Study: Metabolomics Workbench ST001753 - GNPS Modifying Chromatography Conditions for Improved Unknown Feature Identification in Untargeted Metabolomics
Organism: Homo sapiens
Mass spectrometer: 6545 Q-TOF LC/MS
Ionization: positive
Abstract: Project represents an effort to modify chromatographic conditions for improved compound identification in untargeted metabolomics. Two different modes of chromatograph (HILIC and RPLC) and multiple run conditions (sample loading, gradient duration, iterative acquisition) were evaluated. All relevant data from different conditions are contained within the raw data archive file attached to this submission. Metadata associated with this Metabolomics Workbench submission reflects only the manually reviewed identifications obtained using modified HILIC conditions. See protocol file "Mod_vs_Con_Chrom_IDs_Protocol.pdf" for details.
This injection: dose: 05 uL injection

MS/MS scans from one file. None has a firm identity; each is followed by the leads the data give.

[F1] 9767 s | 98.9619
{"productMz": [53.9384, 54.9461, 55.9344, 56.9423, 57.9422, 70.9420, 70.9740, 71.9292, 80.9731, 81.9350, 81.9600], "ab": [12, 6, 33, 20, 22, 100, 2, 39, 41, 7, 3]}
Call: Likely inorganic or metal-containing ion.

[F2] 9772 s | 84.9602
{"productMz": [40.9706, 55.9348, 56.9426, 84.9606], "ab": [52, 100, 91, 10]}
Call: Likely inorganic or metal-containing ion.

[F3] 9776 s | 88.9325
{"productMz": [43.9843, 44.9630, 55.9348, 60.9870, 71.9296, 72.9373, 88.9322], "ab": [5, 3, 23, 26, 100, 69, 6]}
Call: Likely inorganic or metal-containing ion.

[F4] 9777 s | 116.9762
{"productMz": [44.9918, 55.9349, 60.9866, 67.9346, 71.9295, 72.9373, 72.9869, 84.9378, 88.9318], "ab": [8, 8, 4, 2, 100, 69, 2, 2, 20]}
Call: Likely inorganic or metal-containing ion.

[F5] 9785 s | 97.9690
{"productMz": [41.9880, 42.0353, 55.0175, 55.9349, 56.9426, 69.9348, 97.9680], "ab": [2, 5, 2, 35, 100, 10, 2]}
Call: Likely inorganic or metal-containing ion.

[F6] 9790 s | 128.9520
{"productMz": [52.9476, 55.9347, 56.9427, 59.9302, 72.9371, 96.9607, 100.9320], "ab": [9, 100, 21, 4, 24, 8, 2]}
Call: Likely inorganic or metal-containing ion.

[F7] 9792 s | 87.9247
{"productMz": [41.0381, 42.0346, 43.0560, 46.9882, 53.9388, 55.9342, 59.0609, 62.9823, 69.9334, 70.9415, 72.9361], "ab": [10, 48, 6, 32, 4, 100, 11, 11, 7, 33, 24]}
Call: Likely inorganic or metal-containing ion.

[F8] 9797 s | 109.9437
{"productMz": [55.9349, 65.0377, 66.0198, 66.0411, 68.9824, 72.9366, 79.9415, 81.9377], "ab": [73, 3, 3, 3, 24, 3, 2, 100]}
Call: Likely inorganic or metal-containing ion.

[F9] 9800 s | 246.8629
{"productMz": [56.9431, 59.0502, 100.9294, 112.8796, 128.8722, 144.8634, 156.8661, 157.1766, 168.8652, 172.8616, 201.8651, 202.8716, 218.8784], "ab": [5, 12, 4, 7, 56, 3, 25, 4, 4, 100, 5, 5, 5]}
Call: Likely inorganic or metal-containing ion.

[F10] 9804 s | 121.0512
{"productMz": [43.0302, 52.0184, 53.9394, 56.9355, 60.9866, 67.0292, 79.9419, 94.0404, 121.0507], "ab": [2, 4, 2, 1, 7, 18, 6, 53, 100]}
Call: [M+H]+ of C5H4N4, probably Purine, c1ncc2nc[nH]c2n1. Likely class: Diazines.
Structure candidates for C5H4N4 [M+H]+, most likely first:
  Purine, c1ncc2nc[nH]c2n1, p=80%
  4-aminopyrimidine-5-carbonitrile, N#Cc1cncnc1N, p=4%
  1H-pyrrolo[2,3-d]imidazol-5-imine, N=C1C=c2[nH]cnc2=N1, p=3%
  none of these, p=13%
Peak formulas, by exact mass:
  52.0184 = C3H2N+ (loss of C2H3N3)
  67.0292 = C3H3N2+ (loss of C2H2N2)
  94.0404 = C4H4N3+ (loss of HCN)
  121.0507 = precursor

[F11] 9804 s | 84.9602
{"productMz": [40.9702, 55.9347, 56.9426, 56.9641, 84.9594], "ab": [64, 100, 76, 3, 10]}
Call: Likely inorganic or metal-containing ion.

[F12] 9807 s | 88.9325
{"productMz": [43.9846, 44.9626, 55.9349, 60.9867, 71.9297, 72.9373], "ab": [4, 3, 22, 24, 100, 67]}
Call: Likely inorganic or metal-containing ion.

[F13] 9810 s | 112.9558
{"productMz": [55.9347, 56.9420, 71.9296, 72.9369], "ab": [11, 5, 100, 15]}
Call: Likely inorganic or metal-containing ion.

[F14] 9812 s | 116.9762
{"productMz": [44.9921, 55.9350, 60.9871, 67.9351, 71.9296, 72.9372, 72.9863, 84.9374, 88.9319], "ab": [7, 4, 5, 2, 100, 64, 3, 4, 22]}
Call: Likely inorganic or metal-containing ion.

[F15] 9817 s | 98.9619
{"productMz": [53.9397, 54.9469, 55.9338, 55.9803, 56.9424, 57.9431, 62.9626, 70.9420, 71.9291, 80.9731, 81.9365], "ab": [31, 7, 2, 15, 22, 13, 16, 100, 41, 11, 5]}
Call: Likely inorganic or metal-containing ion.

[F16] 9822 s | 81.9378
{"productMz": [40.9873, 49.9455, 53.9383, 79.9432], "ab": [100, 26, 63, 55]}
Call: Likely inorganic or metal-containing ion.

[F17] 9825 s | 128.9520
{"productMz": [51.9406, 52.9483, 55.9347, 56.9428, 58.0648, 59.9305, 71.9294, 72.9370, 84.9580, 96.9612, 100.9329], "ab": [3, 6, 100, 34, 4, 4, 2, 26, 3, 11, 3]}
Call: Likely inorganic or metal-containing ion.

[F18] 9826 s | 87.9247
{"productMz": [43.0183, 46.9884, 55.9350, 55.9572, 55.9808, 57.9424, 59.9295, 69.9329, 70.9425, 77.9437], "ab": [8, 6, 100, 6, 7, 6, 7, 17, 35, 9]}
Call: Likely inorganic or metal-containing ion.

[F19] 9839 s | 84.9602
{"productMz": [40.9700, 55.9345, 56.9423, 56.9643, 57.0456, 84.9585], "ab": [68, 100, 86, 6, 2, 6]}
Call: Likely inorganic or metal-containing ion.

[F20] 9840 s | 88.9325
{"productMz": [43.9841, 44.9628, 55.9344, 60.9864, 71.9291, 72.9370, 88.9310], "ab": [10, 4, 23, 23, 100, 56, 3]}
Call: Likely inorganic or metal-containing ion.

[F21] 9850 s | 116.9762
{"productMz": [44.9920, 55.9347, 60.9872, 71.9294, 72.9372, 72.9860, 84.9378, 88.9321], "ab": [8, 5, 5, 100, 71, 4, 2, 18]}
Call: Likely inorganic or metal-containing ion.

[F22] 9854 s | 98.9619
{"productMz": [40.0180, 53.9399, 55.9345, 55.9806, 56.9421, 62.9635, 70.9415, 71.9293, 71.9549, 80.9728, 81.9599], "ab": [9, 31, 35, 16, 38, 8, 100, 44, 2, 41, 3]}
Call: Likely inorganic or metal-containing ion.

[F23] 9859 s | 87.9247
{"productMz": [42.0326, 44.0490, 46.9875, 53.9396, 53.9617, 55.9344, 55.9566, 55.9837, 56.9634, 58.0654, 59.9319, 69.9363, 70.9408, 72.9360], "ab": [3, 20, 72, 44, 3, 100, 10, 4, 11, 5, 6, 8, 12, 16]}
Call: Likely inorganic or metal-containing ion.

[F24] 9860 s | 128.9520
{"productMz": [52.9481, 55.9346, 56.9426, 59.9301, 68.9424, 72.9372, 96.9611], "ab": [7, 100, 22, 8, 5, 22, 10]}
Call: Likely inorganic or metal-containing ion.

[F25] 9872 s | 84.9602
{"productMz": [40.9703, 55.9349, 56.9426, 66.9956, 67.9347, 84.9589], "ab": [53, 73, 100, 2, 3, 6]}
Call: Likely inorganic or metal-containing ion.
